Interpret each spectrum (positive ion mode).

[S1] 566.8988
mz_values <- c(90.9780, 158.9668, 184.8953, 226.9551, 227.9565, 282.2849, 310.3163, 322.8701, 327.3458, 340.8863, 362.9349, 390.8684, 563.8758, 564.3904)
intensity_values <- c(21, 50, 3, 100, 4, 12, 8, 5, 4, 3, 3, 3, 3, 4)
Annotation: Reads as inorganic or metal-containing ion. Estimated probability 0.80. Elutes at 9.8 min.

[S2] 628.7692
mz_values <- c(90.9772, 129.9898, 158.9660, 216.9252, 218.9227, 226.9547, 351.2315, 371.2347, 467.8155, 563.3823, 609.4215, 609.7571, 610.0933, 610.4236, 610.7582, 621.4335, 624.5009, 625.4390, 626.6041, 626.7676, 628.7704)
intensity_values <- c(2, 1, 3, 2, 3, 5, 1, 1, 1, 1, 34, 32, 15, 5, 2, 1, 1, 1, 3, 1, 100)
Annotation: Reads as inorganic or metal-containing ion. This scan alone may not settle the call. Estimated probability 0.61. Elutes at 10.6 min.

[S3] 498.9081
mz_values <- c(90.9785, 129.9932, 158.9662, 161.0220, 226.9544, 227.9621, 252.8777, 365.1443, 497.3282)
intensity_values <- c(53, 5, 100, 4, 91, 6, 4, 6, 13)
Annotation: Reads as salt cluster ion (C7H3O10F6Na6+). Estimated probability 0.96. Elutes at 10.3 min.

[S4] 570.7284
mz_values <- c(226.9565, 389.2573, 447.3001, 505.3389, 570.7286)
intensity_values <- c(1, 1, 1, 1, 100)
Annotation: Reads as inorganic or metal-containing ion. This scan alone may not settle the call. Estimated probability 0.74. Elutes at 10.1 min.

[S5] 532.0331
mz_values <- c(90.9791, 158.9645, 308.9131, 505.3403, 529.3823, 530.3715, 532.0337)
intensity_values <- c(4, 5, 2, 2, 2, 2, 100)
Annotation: Reads as inorganic or metal-containing ion. This scan alone may not settle the call. Estimated probability 0.72. Elutes at 9.6 min.

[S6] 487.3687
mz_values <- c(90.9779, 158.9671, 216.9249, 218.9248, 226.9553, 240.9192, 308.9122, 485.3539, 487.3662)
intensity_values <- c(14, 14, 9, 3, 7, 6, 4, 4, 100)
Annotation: Best ion formula, uncertain: C31H49O4+. The selected precursor is its M+2 isotope peak. Elutes at 9.9 min.

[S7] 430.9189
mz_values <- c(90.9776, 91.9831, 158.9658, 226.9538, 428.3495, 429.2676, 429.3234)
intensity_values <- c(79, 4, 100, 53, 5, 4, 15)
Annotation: Reads as salt cluster ion (C6H6O12Na7+). Estimated probability 0.84. Elutes at 10.5 min.

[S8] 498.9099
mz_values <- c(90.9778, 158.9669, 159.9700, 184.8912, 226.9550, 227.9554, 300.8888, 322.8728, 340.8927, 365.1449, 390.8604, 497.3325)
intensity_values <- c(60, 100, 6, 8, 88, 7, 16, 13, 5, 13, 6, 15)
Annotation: Reads as salt cluster ion (C7H3O10F6Na6+). Estimated probability 0.96. Elutes at 9.6 min.

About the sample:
Sample origin: Homo sapiens
Mass spectrometer: impact
Material: Stool
Method: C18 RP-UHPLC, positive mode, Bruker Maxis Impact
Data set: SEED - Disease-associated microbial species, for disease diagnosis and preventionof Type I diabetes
